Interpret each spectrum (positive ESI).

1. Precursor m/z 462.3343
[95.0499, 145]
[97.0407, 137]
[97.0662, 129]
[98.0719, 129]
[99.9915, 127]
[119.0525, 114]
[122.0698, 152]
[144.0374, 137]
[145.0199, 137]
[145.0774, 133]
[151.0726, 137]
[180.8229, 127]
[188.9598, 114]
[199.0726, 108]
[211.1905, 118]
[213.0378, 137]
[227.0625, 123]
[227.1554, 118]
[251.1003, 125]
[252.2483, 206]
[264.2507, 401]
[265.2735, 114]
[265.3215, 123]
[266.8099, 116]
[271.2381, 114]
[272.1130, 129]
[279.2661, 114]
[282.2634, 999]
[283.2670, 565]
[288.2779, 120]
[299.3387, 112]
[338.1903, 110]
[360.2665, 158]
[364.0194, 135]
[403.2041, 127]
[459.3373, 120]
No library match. No formula scored well. Low-mass fragments fit 97.0407 C4H5N2O+, 95.0499 C6H7O+. RT 4.8 min.

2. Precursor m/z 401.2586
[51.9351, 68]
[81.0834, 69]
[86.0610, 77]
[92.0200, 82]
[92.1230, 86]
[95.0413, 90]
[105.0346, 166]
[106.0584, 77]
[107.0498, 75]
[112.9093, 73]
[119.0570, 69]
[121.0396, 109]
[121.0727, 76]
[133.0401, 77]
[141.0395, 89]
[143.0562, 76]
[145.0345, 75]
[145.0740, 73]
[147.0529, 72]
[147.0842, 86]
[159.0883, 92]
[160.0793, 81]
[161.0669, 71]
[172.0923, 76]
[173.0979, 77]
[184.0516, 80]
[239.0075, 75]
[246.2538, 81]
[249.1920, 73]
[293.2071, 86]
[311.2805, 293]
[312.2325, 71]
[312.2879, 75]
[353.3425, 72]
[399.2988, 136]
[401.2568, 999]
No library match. No formula scored well. Low-mass fragments fit 107.0498 C7H7O+, 86.0610 C4H8NO+. RT 6.2 min.

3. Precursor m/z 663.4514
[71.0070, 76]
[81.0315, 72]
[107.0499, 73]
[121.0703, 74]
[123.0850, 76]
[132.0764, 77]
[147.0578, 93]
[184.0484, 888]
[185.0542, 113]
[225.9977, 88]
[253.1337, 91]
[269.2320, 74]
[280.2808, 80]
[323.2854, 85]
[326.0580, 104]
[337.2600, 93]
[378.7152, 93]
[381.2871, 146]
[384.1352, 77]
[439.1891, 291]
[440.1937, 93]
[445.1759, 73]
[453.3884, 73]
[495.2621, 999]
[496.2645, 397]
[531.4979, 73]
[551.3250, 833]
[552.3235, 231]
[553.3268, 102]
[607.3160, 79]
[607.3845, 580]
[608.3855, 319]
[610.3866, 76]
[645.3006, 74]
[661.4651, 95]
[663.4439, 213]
The ion is C42H64O4P+. Some main peaks are unassigned, so the spectrum may be mixed. RT 6.9 min.

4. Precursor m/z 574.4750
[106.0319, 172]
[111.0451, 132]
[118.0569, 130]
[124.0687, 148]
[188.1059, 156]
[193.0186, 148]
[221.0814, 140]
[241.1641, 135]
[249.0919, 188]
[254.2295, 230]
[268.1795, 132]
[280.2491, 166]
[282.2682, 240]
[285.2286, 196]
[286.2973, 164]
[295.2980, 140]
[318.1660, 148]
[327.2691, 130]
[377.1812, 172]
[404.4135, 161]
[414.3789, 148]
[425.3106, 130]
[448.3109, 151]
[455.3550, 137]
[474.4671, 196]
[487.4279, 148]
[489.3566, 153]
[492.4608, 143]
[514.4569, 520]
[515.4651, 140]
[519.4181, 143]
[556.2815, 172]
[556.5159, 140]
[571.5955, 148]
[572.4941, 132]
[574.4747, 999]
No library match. No formula scored well. Neutral losses: C2H4O2 to 514.4569. Low-mass fragments fit 111.0451 C6H7O2+. RT 7.0 min.

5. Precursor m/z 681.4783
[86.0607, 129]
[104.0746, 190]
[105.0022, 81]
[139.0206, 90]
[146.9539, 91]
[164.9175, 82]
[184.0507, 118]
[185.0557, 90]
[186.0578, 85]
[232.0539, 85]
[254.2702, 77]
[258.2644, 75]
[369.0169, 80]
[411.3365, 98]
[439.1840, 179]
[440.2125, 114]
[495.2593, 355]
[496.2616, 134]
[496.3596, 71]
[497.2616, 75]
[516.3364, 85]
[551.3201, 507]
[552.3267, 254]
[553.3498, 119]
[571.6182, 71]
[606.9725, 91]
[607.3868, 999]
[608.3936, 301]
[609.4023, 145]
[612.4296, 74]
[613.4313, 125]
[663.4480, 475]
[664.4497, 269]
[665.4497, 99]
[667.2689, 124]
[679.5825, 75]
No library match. Candidate ion formulas, none certain: C36H65N4O8+ 0.32. Neutral losses: NH3 to 664.4497. Low-mass fragments fit 86.0607 C4H8NO+. RT 7.6 min.

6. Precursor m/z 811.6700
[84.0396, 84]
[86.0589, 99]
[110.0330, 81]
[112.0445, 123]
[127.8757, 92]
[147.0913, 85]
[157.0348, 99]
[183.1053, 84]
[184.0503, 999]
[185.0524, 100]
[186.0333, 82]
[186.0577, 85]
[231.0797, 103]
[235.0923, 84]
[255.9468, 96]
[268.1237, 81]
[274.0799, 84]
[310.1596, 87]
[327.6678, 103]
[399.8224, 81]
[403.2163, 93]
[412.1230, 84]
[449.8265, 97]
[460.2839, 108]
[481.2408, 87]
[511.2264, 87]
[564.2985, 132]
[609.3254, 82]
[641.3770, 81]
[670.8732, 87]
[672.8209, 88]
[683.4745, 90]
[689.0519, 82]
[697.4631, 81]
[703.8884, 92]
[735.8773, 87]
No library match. No formula scored well. Low-mass fragments fit 147.0913 C9H11N2+, 86.0589 C4H8NO+. RT 7.9 min.

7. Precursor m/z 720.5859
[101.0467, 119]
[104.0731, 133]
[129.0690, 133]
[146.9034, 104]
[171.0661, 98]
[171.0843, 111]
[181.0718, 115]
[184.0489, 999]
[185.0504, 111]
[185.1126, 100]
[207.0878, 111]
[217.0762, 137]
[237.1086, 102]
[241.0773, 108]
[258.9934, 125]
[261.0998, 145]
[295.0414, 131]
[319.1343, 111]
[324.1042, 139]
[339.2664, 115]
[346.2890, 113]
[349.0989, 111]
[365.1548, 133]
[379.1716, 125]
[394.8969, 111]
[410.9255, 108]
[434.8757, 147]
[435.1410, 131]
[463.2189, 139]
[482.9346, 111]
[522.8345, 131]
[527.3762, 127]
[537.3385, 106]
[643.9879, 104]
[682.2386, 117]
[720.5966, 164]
Best ion formula, uncertain: C40H83NO7P+. This scan alone may not settle the call. RT 7.9 min.

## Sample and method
Sample origin: Homo sapiens
Instrument: maXis
Preparation in this study: Sputum thawed, extracted with ethyl acetate/methanol or ethanol, diluted in methanol with ampicillin standard; UPLC Kinetex C18 column, 0.1% formic acid water/acetonitrile gradient, Bruker maXis impact qTOF.
Run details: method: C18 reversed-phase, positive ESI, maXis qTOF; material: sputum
Project: Cross Sectional CF Sputum Samples
Accession: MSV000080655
